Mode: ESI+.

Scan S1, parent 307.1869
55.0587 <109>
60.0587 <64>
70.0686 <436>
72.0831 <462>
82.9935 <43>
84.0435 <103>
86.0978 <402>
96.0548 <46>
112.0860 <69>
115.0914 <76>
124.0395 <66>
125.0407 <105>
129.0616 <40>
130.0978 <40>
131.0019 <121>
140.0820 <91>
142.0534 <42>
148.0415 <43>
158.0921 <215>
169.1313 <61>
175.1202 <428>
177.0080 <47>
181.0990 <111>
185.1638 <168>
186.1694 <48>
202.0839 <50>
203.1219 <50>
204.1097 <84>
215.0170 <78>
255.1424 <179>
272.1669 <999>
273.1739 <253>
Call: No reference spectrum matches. No formula scored well. By mass alone: 158.0921 C6H12N3O2+, 140.0820 C6H10N3O+. RT 113 s.

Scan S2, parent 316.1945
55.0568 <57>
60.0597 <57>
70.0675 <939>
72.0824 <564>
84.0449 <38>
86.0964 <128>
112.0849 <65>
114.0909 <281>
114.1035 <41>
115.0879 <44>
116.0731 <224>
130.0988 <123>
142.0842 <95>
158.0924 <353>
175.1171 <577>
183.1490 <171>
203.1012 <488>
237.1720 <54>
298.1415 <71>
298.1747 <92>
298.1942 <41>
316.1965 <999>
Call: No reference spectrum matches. No formula scored well. By mass alone: 86.0964 C5H12N+. RT 109 s.

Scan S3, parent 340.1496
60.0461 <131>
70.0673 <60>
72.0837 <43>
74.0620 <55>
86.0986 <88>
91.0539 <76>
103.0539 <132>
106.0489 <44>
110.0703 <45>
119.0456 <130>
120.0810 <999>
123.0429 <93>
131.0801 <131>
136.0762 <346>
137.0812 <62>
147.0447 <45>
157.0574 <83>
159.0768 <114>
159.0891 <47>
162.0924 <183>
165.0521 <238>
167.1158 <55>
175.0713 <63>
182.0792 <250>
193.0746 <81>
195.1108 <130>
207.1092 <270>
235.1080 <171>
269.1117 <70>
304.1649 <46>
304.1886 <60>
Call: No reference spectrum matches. Candidate ion formulas, none certain: C15H22N3O6+ 0.22. By mass alone: 159.0768 C6H11N2O3+, 136.0762 C8H10NO+, 120.0810 C8H10N+, 103.0539 C8H7+, 91.0539 C7H7+. Often a marker: 136.0762 (tyrosine immonium), 120.0810 (phenylalanine immonium); isomers are possible. RT 105 s.

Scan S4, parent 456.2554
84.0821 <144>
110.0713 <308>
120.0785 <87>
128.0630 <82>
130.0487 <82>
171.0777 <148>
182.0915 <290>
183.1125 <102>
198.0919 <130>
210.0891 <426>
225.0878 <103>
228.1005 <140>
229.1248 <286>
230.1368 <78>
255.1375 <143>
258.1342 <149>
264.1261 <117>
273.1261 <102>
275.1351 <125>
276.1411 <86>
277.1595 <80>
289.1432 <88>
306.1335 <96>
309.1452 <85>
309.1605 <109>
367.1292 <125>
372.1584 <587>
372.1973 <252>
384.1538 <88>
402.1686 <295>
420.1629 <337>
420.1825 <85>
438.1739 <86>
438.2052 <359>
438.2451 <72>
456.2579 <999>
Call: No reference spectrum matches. No formula scored well. Losses from the precursor: H2O to 438.2451. By mass alone: 110.0713 C5H8N3+. Often a marker: 110.0713 (histidine immonium); isomers are possible. RT 104 s.

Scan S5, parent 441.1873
70.0659 <49> C4H8N+
107.0498 <63> C7H7O+
114.0551 <53> C5H8NO2+
116.0719 <68>
136.0770 <124>
146.0599 <55> C9H8NO+
147.0463 <56>
148.0781 <49>
160.0771 <53>
178.0845 <43>
214.0882 <94>
220.0976 <40> C12H14NO3+
242.1127 <40>
244.1048 <57>
260.0857 <40>
262.1071 <101> C14H16NO4+
279.1227 <57> C15H19O5+
279.1393 <63> C19H19O2+
280.1174 <431> C14H18NO5+
281.1161 <47>
357.1425 <738> C16H23NO8+•
369.1291 <42> C16H21N2O8+ (C4H8O lost)
387.1591 <89>
405.1655 <999> C20H25N2O7+ (2 H2O lost)
423.1779 <198> C20H27N2O8+ (H2O lost)
441.1928 <84> C20H29N2O9+ precursor
Call: Likely formula C20H28N2O9 ([M+H]+, ion C20H29N2O9+). Estimated probability 0.79. RT 112 s.
Ranked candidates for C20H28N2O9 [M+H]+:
O=C(CNC(Cc1ccc(O)cc1)C(=O)N1CCCC1C(=O)O)C(O)C(O)C(O)CO (in silico) (9%)
O=C(O)C1CCCN1C(=O)C(Cc1ccc(O)cc1)NCC1(O)OC(CO)C(O)C1O (in silico) (5%)
something else (86%)

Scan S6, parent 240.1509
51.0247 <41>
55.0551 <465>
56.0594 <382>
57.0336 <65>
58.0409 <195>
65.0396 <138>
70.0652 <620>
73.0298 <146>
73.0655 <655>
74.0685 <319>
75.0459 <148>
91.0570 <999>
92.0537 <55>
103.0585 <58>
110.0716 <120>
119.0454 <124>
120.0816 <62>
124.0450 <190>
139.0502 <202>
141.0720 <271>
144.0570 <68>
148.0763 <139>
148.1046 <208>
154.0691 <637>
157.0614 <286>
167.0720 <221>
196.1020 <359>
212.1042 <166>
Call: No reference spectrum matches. No formula scored well. By mass alone: 120.0816 C8H10N+, 70.0652 C4H8N+, 55.0551 C4H7+. Often a marker: 70.0652 (proline immonium); isomers are possible. RT 113 s.

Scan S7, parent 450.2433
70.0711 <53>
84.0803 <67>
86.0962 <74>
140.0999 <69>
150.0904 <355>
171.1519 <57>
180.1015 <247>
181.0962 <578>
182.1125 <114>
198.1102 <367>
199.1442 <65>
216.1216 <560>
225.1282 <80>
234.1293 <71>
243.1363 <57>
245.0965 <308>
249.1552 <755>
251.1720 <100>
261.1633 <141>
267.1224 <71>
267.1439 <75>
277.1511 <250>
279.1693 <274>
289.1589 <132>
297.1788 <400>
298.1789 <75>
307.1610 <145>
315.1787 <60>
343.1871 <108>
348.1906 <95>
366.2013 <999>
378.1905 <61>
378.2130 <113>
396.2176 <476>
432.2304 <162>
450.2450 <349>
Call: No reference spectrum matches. No formula scored well. By mass alone: 86.0962 C5H12N+, 84.0803 C5H10N+. RT 106 s.

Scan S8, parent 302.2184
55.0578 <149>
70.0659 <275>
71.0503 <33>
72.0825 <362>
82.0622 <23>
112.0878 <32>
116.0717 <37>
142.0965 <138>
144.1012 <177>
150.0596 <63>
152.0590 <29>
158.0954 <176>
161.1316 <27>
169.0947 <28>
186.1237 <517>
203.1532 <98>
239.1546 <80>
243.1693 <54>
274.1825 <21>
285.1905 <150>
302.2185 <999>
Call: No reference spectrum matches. No formula scored well. By mass alone: 70.0659 C4H8N+. Often a marker: 70.0659 (proline immonium); isomers are possible. RT 106 s.

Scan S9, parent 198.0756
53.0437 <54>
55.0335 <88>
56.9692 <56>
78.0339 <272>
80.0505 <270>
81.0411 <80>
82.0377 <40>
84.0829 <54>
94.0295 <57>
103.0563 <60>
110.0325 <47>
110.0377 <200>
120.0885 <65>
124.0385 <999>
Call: Likely formula C9H11NO4 ([M+H]+, ion C9H12NO4+). RT 111 s.

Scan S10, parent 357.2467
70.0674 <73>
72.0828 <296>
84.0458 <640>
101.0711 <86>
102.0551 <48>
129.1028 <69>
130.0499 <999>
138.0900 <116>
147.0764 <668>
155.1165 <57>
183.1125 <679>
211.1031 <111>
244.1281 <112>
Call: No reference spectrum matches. No formula scored well. By mass alone: 147.0764 C5H11N2O3+, 130.0499 C5H8NO3+, 129.1028 C6H13N2O+, 101.0711 C4H9N2O+. RT 113 s.

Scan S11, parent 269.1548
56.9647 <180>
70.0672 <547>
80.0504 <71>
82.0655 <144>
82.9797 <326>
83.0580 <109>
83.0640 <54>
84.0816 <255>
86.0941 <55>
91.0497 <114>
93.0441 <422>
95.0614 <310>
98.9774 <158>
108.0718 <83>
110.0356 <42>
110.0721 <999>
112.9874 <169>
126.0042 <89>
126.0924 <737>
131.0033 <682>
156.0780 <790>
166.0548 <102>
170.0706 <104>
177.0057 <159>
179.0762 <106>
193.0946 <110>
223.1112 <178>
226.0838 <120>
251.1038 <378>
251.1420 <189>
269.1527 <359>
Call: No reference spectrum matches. No formula scored well. By mass alone: 95.0614 C5H7N2+, 84.0816 C5H10N+, 82.0655 C5H8N+, 80.0504 C5H6N+. Often a marker: 84.0816 (lysine or pipecolate immonium); isomers are possible. RT 104 s.

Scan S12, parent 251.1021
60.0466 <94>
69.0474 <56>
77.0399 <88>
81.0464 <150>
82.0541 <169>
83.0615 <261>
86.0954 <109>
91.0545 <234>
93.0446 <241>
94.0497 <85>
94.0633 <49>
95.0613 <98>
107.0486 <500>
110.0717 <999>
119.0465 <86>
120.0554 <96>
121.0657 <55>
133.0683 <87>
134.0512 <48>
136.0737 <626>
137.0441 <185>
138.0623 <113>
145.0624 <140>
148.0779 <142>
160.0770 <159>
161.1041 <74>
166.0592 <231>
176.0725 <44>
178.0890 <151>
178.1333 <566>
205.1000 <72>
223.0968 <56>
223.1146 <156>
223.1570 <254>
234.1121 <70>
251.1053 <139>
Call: Best ion formula, uncertain: C12H15N2O4+. RT 104 s.

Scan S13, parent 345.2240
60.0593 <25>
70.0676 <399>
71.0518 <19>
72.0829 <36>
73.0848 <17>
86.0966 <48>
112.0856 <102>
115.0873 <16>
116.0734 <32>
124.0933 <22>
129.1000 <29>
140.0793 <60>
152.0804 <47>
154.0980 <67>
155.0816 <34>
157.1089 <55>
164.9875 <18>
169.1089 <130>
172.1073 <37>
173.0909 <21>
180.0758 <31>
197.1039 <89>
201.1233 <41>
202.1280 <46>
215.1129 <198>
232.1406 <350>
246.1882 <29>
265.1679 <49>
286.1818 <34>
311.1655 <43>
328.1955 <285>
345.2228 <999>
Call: Ion formula C14H29N6O4+; adduct and structure open. A better scan would help confirm this. RT 108 s.

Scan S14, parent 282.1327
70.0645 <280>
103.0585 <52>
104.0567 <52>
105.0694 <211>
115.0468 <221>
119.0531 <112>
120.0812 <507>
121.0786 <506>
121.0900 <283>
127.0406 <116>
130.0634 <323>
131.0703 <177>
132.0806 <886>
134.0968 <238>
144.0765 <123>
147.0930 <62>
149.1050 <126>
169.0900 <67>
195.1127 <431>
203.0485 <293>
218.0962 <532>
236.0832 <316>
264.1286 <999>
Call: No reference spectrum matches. No formula scored well. Losses from the precursor: C6H10O5 to 120.0812. By mass alone: 144.0765 C5H10N3O2+, 134.0968 C9H12N+, 132.0806 C9H10N+, 120.0812 C8H10N+, 105.0694 C8H9+, 70.0645 C4H8N+. Often a marker: 120.0812 (phenylalanine immonium), 70.0645 (proline immonium); isomers are possible. RT 113 s.

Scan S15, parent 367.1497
118.0656 <155> C8H8N+
130.0667 <103>
132.0831 <75>
143.0746 <84>
144.0819 <141> C10H10N+
146.0594 <428> C9H8NO+
154.0644 <47> C11H8N+
156.0813 <140> C11H10N+
159.0948 <49>
160.0768 <76> C10H10NO+
168.0815 <86> C12H10N+
170.0621 <67>
188.0705 <999> C11H10NO2+
202.0850 <61>
205.0966 <192> C11H13N2O2+
230.0808 <359> C13H12NO3+
331.1287 <50> C17H19N2O5+ (2 H2O lost)
332.1145 <76> C17H18NO6+ (H2O + NH3 lost)
350.1319 <171>
Call: Tentatively 1-beta-D-Glucopyranosyl-L-tryptophan, NC(Cc1cn(C2OC(CO)C(O)C(O)C2O)c2ccccc12)C(=O)O or a related isomer (C17H22N2O7, [M+H]+). Estimated probability 0.59. RT 109 s.
Ranked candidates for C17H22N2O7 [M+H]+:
Tryptophan 2-C-mannoside, NC(Cc1c(C2OC(CO)C(O)C(O)C2O)[nH]c2ccccc12)C(=O)O (29%)
1-beta-D-Glucopyranosyl-L-tryptophan, NC(Cc1cn(C2OC(CO)C(O)C(O)C2O)c2ccccc12)C(=O)O (9%)
NC(Cc1c[nH]c2ccccc12)C(=O)OC1C(O)OC(CO)C(O)C1O (4%)
something else (58%)

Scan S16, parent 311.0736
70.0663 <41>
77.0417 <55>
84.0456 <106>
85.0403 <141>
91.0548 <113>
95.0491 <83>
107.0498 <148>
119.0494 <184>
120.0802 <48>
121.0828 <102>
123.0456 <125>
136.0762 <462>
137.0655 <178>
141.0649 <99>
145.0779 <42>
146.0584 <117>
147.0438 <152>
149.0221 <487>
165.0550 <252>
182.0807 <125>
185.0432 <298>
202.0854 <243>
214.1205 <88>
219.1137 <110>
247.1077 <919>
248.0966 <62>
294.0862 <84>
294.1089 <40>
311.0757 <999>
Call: Best ion formula, uncertain: C12H16NaO8+. RT 109 s.

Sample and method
Source given for the study: vinegar
MS platform: Agilent 5977B,  TripleTOF5600
This injection: material: commercial vinegar
Study: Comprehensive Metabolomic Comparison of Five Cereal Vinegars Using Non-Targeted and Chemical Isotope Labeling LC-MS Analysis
